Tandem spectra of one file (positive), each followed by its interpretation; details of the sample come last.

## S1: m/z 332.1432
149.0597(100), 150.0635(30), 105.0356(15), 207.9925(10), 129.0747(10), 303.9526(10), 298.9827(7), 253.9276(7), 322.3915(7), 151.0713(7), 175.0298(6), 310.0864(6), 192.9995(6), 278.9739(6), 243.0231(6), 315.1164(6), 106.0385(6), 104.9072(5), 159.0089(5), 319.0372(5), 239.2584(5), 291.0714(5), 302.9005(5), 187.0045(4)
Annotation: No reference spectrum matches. Formula candidates: C13H22N3O7+, score 0.09. RT 69 s.

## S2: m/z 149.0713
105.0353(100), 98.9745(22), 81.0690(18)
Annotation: Ion formula probably C8H9N2O+. This scan alone may not settle the call. RT 187 s.

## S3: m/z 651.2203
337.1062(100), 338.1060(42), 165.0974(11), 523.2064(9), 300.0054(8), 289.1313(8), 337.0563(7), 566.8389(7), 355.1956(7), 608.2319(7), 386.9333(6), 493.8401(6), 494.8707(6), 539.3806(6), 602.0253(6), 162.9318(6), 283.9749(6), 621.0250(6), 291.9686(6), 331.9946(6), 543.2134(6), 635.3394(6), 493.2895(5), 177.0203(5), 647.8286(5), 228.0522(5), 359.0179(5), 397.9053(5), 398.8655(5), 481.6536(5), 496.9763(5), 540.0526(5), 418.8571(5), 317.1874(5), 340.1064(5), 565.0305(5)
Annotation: Ion formula probably C36H36NaO10+. RT 246 s.
Fragment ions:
543.2134: C34H32NaO5+
523.2064: C31H32NaO6+
337.0563: C15H13O9+
317.1874: C21H26NaO+

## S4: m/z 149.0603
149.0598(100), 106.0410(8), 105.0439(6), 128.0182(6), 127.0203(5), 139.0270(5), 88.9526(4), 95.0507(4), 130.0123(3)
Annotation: Ion formula probably C9H9O2+. RT 261 s.

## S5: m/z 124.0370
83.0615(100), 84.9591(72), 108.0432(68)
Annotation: Ion formula probably C4H7NNaO2+. RT 277 s.

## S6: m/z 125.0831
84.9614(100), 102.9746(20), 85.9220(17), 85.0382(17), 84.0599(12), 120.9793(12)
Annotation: Reads as inorganic or metal-containing ion. RT 286 s.

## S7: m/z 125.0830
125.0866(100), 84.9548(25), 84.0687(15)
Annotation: Ion formula probably C5H9N4+. This scan alone may not settle the call. RT 320 s.

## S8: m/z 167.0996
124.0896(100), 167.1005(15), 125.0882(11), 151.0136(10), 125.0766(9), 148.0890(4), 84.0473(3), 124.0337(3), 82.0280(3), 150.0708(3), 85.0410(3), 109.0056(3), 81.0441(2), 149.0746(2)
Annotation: Ion formula probably C8H12N3O+. The selected precursor is its M+1 isotope peak. RT 504 s.

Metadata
Mass spectrometer: impact
This injection: run type: blank; method: C18 reverse phase, ESI positive, Maxis Impact HD
Title: Malawi Legume Study
Repository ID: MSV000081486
